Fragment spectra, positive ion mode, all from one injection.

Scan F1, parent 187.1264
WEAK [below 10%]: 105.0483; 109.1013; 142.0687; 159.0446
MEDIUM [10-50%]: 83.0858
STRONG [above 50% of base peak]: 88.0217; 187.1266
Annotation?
Likely 3-cyclohexyl-1,1-dimethylthiourea, CN(C)C(=S)NC1CCCCC1 (C9H18N2S, [M+H]+). RT = 7.2 min.
Chance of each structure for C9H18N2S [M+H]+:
- 0.75 3-cyclohexyl-1,1-dimethylthiourea, CN(C)C(=S)NC1CCCCC1
- 0.25 none of these
Peak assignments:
- 187.1266 C9H19N2S+ (precursor)
- 142.0687 C7H12NS+
- 109.1013 C8H13+
- 88.0217 C3H6NS+
- 83.0858 C6H11+ (*C1CCCCC1)

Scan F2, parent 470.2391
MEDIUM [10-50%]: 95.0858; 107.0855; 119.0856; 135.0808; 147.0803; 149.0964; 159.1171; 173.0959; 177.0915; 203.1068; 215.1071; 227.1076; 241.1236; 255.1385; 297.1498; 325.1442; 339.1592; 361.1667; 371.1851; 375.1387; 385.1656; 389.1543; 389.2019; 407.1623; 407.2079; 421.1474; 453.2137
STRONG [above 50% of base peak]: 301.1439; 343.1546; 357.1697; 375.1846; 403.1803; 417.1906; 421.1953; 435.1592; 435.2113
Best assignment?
C23H36NO9+; most likely C23H32O9 as [M+NH4]+. No structure assigned. RT = 7.1 min.
Peak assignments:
- 453.2137 C23H33O9+
- 417.1906 C23H29O7+
- 407.2079 C22H31O7+
- 385.1656 C22H25O6+
- 371.1851 C22H27O5+
- 357.1697 C21H25O5+
- 343.1546 C20H23O5+
- 339.1592 C21H23O4+
- 325.1442 C20H21O4+
- 255.1385 C17H19O2+
- 241.1236 C16H17O2+
- 227.1076 C15H15O2+
- 215.1071 C14H15O2+
- 203.1068 C13H15O2+
- 177.0915 C11H13O2+
- 173.0959 C12H13O+
- 159.1171 C12H15+
- 149.0964 C10H13O+
- 147.0803 C10H11O+
- 135.0808 C9H11O+
- 119.0856 C9H11+
- 107.0855 C8H11+
- 95.0858 C7H11+

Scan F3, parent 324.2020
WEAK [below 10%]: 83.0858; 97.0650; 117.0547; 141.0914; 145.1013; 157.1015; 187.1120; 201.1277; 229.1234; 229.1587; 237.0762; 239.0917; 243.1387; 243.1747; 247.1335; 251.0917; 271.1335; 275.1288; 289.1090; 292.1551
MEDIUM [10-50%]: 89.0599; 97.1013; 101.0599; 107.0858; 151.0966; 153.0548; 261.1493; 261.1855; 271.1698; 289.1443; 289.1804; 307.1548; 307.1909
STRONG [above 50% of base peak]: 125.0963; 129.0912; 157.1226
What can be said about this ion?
C14H30NO7+; most likely C14H26O7 as [M+NH4]+. No structure assigned. RT = 7.1 min.
Peak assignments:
- 157.1226 C9H17O2+
- 157.1015 C12H13+
- 153.0548 C8H9O3+
- 151.0966 C6H15O4+
- 145.1013 C11H13+
- 141.0914 C8H13O2+
- 129.0912 C7H13O2+
- 125.0963 C8H13O+
- 117.0547 C5H9O3+
- 107.0858 C8H11+
- 101.0599 C5H9O2+
- 97.1013 C7H13+
- 97.0650 C6H9O+
- 89.0599 C4H9O2+
- 83.0858 C6H11+

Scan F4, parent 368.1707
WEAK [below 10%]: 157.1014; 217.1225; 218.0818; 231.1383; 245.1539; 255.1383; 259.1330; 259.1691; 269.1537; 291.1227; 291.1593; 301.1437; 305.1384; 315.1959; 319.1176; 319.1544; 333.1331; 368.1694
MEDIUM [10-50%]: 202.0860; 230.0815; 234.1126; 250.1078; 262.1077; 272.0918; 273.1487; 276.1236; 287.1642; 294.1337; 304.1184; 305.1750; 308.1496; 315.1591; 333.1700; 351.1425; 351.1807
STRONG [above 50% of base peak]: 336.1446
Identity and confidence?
C18H26NO7+; most likely C18H25NO7 as [M+H]+. No structure assigned. RT = 7.4 min.
Peak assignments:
- 368.1694 C18H26NO7+ (precursor)
- 336.1446 C17H22NO6+
- 333.1331 C18H21O6+
- 319.1176 C17H19O6+
- 308.1496 C16H22NO5+
- 305.1384 C17H21O5+
- 304.1184 C16H18NO5+
- 294.1337 C15H20NO5+
- 291.1593 C17H23O4+
- 291.1227 C16H19O5+
- 276.1236 C15H18NO4+
- 273.1487 C17H21O3+
- 272.0918 C15H14NO4+
- 262.1077 C14H16NO4+
- 259.1691 C17H23O2+
- 259.1330 C16H19O3+
- 255.1383 C17H19O2+
- 250.1078 C13H16NO4+
- 245.1539 C16H21O2+
- 234.1126 C13H16NO3+
- 231.1383 C15H19O2+
- 218.0818 C12H12NO3+
- 217.1225 C14H17O2+
- 202.0860 C12H12NO2+
- 157.1014 C12H13+

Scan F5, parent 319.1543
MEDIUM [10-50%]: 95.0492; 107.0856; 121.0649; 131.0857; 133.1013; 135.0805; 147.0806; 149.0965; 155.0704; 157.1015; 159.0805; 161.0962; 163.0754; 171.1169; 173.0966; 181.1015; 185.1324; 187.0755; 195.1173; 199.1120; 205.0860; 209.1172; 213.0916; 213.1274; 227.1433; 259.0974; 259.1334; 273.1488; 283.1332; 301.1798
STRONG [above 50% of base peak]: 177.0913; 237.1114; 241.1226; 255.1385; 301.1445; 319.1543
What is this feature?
C18H23O5+; most likely C18H22O5 as [M+H]+. No structure assigned. RT = 6.9 min.
Peak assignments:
- 319.1543 C18H23O5+ (precursor)
- 301.1445 C18H21O4+
- 283.1332 C18H19O3+
- 273.1488 C17H21O3+
- 259.1334 C16H19O3+
- 259.0974 C15H15O4+
- 255.1385 C17H19O2+
- 241.1226 C16H17O2+
- 237.1114 C13H17O4+
- 227.1433 C16H19O+
- 213.1274 C15H17O+
- 213.0916 C14H13O2+
- 209.1172 C12H17O3+
- 205.0860 C12H13O3+
- 199.1120 C14H15O+
- 195.1173 C15H15+
- 187.0755 C12H11O2+
- 185.1324 C14H17+
- 181.1015 C14H13+
- 177.0913 C11H13O2+
- 173.0966 C12H13O+
- 171.1169 C13H15+
- 163.0754 C10H11O2+
- 161.0962 C11H13O+
- 159.0805 C11H11O+
- 157.1015 C12H13+
- 155.0704 C8H11O3+
- 149.0965 C10H13O+
- 147.0806 C10H11O+
- 135.0805 C9H11O+
- 133.1013 C10H13+
- 131.0857 C10H11+
- 121.0649 C8H9O+
- 107.0856 C8H11+
- 95.0492 C6H7O+

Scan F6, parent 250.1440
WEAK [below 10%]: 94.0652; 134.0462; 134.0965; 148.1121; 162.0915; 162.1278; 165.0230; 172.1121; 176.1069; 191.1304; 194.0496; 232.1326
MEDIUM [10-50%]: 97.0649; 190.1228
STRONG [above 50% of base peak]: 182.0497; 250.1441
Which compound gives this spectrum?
Composition C14H20NO3+; not identified further. RT = 7.0 min.
Peak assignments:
- 250.1441 C14H20NO3+ (precursor)
- 190.1228 C12H16NO+
- 172.1121 C12H14N+
- 162.1278 C11H16N+
- 162.0915 C10H12NO+
- 134.0965 C9H12N+
- 97.0649 C6H9O+
- 94.0652 C6H8N+

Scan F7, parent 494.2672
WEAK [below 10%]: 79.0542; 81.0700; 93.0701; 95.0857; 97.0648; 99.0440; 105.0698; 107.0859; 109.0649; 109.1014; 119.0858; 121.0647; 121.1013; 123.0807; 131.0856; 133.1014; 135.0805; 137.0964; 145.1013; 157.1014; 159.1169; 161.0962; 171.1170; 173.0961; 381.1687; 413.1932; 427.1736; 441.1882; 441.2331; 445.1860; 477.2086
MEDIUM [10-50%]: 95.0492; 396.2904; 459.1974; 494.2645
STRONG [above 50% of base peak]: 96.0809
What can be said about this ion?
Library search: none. Candidate ion formulas, none certain: C26H41NO6P+, score 0.27. Neutral losses: H3PO4 to 396.2904. By mass alone: 159.1169 C12H15+, 157.1014 C12H13+, 145.1013 C11H13+, 135.0805 C9H11O+, 133.1014 C10H13+, 123.0807 C8H11O+, 121.1013 C9H13+, 121.0647 C8H9O+, 119.0858 C9H11+, 109.1014 C8H13+, 109.0649 C7H9O+, 107.0859 C8H11+, 105.0698 C8H9+, 99.0440 C5H7O2+, 96.0809 C6H10N+, 95.0857 C7H11+, 95.0492 C6H7O+, 93.0701 C7H9+, 81.0700 C6H9+, 79.0542 C6H7+. RT = 7.5 min

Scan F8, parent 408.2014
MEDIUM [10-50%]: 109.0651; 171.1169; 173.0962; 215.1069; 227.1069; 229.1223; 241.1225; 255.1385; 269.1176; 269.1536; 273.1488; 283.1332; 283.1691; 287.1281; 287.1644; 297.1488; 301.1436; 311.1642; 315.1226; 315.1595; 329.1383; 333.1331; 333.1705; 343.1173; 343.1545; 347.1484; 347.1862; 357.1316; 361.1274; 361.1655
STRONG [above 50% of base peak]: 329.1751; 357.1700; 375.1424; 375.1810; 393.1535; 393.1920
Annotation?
Likely metal adduct ion. RT = 6.9 min

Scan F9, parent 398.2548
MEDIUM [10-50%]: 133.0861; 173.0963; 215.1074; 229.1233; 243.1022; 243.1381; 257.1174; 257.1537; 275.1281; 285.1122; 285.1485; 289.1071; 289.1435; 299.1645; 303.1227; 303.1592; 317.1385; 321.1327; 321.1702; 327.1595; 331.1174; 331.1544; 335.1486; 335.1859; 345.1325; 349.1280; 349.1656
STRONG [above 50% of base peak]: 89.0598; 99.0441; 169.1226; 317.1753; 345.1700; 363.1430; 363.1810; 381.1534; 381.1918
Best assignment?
Tentative composition C21H36NO6+. Another ion of the same compound would help confirm this. Some main peaks are unassigned, so the spectrum may be mixed. RT = 6.9 min

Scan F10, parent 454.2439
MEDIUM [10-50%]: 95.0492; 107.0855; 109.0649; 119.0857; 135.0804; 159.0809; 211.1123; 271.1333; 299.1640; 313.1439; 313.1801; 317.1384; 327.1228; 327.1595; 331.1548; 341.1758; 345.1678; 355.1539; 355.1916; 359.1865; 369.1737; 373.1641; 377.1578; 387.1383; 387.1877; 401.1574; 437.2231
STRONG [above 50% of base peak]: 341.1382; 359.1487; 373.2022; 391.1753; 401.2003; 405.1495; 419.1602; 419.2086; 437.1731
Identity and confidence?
C23H36NO8+; most likely C23H32O8 as [M+NH4]+. No structure assigned. RT = 7.1 min

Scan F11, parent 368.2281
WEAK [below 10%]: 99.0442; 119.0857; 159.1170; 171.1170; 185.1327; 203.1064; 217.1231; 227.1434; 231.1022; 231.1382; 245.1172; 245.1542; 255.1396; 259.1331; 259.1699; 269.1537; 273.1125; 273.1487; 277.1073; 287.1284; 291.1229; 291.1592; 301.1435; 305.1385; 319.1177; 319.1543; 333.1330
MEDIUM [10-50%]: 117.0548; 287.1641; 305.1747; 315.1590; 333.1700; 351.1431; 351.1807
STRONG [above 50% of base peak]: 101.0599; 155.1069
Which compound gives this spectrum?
C16H34NO8+; most likely C16H30O8 as [M+NH4]+. No structure assigned. RT = 7.0 min.
Peak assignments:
- 155.1069 C9H15O2+
- 117.0548 C5H9O3+
- 101.0599 C5H9O2+
- 99.0442 C5H7O2+

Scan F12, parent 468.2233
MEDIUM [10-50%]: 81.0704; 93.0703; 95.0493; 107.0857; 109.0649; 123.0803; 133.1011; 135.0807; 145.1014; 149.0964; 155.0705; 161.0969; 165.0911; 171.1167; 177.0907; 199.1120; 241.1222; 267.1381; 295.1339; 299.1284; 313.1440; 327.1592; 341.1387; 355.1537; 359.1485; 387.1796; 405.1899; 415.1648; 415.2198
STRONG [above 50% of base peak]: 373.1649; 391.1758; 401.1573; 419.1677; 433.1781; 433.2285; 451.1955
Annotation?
Composition C23H34NO9+; not identified further. RT = 7.5 min.
Peak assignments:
- 451.1955 C23H31O9+
- 415.2198 C20H33NO8+•
- 405.1899 C22H29O7+
- 391.1758 C21H27O7+
- 387.1796 C22H27O6+
- 373.1649 C21H25O6+
- 359.1485 C20H23O6+
- 355.1537 C21H23O5+
- 341.1387 C20H21O5+
- 327.1592 C20H23O4+
- 241.1222 C16H17O2+
- 199.1120 C14H15O+
- 177.0907 C11H13O2+
- 171.1167 C13H15+
- 165.0911 C10H13O2+
- 161.0969 C11H13O+
- 155.0705 C8H11O3+
- 149.0964 C10H13O+
- 145.1014 C11H13+
- 135.0807 C9H11O+
- 133.1011 C10H13+
- 123.0803 C8H11O+
- 109.0649 C7H9O+
- 107.0857 C8H11+
- 95.0493 C6H7O+
- 93.0703 C7H9+
- 81.0704 C6H9+

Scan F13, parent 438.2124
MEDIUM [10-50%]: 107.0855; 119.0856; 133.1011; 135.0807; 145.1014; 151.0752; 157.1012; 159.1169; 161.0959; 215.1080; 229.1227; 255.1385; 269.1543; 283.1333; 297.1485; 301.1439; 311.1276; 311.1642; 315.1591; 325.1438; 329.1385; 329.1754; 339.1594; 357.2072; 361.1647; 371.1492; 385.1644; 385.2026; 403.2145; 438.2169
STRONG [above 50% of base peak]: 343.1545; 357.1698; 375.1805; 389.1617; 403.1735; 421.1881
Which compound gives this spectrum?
C22H32NO8+; most likely C22H28O8 as [M+NH4]+. No structure assigned. RT = 6.9 min.
Peak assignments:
- 438.2169 C22H32NO8+ (precursor)
- 385.1644 C22H25O6+
- 375.1805 C21H27O6+
- 371.1492 C21H23O6+
- 361.1647 C20H25O6+
- 357.1698 C21H25O5+
- 343.1545 C20H23O5+
- 339.1594 C21H23O4+
- 329.1754 C20H25O4+
- 329.1385 C19H21O5+
- 325.1438 C20H21O4+
- 315.1591 C19H23O4+
- 311.1642 C20H23O3+
- 311.1276 C19H19O4+
- 301.1439 C18H21O4+
- 297.1485 C19H21O3+
- 269.1543 C18H21O2+
- 255.1385 C17H19O2+
- 229.1227 C15H17O2+
- 161.0959 C11H13O+
- 159.1169 C12H15+
- 157.1012 C12H13+
- 151.0752 C9H11O2+
- 145.1014 C11H13+
- 135.0807 C9H11O+
- 133.1011 C10H13+
- 119.0856 C9H11+
- 107.0855 C8H11+

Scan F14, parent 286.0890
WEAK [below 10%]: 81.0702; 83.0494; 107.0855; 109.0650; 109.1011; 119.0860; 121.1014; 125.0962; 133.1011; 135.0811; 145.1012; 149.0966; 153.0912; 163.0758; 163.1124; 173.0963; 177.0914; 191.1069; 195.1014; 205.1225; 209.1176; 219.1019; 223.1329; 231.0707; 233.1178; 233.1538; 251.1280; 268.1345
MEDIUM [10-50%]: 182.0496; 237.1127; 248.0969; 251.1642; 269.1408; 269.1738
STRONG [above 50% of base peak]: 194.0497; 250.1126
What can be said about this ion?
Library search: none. No confident formula. Neutral losses: HCl to 250.1126. By mass alone: 107.0855 C8H11+. RT = 7.5 min

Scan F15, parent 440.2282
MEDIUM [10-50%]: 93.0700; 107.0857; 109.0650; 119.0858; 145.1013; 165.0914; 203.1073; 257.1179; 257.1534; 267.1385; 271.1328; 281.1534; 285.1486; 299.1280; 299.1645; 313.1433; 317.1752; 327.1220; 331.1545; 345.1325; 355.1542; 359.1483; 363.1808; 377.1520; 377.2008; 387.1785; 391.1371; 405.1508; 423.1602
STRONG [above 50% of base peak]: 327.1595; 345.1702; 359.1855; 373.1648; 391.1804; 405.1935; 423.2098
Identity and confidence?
C22H34NO8+; most likely C22H30O8 as [M+NH4]+. No structure assigned. RT = 7.5 min.
Peak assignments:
- 373.1648 C21H25O6+
- 363.1808 C20H27O6+
- 359.1855 C21H27O5+
- 359.1483 C20H23O6+
- 355.1542 C21H23O5+
- 345.1702 C20H25O5+
- 345.1325 C19H21O6+
- 331.1545 C19H23O5+
- 327.1595 C20H23O4+
- 327.1220 C19H19O5+
- 317.1752 C19H25O4+
- 313.1433 C19H21O4+
- 299.1645 C19H23O3+
- 281.1534 C19H21O2+
- 257.1534 C17H21O2+
- 203.1073 C13H15O2+
- 165.0914 C10H13O2+
- 145.1013 C11H13+
- 119.0858 C9H11+
- 109.0650 C7H9O+
- 107.0857 C8H11+
- 93.0700 C7H9+

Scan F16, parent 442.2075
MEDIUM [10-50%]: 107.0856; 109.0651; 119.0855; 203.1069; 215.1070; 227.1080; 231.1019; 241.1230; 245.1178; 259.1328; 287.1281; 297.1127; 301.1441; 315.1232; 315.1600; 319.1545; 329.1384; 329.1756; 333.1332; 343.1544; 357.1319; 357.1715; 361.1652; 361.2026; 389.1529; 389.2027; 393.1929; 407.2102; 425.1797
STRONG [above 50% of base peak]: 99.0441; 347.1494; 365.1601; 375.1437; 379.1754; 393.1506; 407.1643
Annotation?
C21H32NO9+; most likely C21H28O9 as [M+NH4]+. No structure assigned. RT = 7.2 min.
Peak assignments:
- 425.1797 C21H29O9+
- 379.1754 C20H27O7+
- 375.1437 C20H23O7+
- 365.1601 C19H25O7+
- 361.1652 C20H25O6+
- 347.1494 C19H23O6+
- 343.1544 C20H23O5+
- 333.1332 C18H21O6+
- 329.1756 C20H25O4+
- 329.1384 C19H21O5+
- 319.1545 C18H23O5+
- 315.1600 C19H23O4+
- 315.1232 C18H19O5+
- 301.1441 C18H21O4+
- 297.1127 C18H17O4+
- 259.1328 C16H19O3+
- 245.1178 C15H17O3+
- 241.1230 C16H17O2+
- 231.1019 C14H15O3+
- 215.1070 C14H15O2+
- 203.1069 C13H15O2+
- 119.0855 C9H11+
- 109.0651 C7H9O+
- 107.0856 C8H11+
- 99.0441 C5H7O2+

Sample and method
Source given for the study: Ocean Environmental Samples
Instrument: Q Exactive
Method: Q Exactive
Title: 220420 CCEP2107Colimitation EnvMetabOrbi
Keywords: Ocean
